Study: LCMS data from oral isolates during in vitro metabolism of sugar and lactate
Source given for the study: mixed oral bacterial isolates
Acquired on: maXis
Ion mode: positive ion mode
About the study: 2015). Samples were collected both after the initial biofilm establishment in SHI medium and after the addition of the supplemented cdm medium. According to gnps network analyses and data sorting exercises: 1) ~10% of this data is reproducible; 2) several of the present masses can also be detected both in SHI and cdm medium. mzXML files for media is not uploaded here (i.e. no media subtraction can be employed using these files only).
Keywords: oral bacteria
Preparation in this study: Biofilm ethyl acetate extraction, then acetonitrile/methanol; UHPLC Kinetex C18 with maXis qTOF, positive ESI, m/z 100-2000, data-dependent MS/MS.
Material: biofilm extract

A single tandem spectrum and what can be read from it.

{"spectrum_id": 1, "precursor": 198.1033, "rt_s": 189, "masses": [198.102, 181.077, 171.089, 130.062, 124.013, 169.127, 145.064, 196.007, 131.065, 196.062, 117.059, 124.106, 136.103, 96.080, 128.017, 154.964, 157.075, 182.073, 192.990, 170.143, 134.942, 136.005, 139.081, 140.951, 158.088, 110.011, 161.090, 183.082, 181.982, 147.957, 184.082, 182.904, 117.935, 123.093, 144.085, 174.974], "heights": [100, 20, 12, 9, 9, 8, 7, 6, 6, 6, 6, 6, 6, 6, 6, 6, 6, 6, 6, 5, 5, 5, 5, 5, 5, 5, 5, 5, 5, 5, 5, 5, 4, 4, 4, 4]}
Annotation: Best ion formula, uncertain: C12H12N3+.
